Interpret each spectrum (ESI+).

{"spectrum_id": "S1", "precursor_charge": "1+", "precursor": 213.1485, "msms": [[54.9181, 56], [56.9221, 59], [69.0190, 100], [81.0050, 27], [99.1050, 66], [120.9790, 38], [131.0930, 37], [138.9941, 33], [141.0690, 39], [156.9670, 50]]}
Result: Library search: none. No formula scored well. Retention 11.7 min.

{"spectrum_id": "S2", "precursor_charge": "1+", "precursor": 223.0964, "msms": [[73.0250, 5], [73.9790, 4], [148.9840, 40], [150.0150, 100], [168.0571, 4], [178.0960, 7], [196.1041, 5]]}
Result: Ion formula probably C12H15O4+. Some main peaks are unassigned, so the spectrum may be mixed. Retention 11.7 min.

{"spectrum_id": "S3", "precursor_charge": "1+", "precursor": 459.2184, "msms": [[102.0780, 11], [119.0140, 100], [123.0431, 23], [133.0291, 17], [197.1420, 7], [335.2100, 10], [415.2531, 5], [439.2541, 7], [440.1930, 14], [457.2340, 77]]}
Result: Reads as siloxane background ion. This scan alone may not settle the call. (p = 0.93). Retention 11.7 min.

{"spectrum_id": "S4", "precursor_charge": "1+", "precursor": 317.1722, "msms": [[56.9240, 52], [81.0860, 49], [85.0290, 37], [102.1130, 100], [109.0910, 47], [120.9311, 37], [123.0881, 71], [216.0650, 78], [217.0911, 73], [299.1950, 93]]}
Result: Ion formula probably C17H26NaO4+. Another ion of the same compound would help confirm this. Some main peaks are unassigned, so the spectrum may be mixed. Retention 11.7 min.

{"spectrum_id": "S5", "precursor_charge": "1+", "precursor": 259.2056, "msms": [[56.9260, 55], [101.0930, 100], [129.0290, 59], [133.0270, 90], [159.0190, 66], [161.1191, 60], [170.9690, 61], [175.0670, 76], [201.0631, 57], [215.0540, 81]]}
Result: Ion formula probably C18H27O+. Some main peaks are unassigned, so the spectrum may be mixed. Retention 11.7 min.

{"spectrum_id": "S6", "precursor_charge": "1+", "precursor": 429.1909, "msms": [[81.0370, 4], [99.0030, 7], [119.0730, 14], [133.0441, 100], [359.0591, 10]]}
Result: Ion formula probably C24H29O7+. Another ion of the same compound would help confirm this. Some main peaks are unassigned, so the spectrum may be mixed. Retention 11.7 min.

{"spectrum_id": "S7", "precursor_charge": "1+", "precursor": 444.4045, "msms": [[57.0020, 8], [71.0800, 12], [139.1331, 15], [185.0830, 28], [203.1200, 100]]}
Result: Composition C26H54NO4+; not identified further. This scan alone may not settle the call. Some main peaks are unassigned, so the spectrum may be mixed. Retention 11.7 min.

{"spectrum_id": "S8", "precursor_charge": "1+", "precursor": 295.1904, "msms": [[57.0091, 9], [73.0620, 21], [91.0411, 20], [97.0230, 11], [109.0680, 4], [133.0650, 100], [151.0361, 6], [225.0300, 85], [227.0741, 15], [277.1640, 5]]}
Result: Ion formula probably C17H27O4+. Some main peaks are unassigned, so the spectrum may be mixed. Retention 11.7 min.

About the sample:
Organism: Homo sapiens
Mass spectrometer: Orbitrap Eclipse
Preparation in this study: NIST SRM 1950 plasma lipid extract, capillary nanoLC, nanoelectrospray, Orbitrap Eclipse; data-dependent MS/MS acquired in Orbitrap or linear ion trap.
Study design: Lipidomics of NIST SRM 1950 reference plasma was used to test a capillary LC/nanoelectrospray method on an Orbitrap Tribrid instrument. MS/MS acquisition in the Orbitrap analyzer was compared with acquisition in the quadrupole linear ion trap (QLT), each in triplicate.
Method: MS/MS in quadrupole linear ion trap
Material: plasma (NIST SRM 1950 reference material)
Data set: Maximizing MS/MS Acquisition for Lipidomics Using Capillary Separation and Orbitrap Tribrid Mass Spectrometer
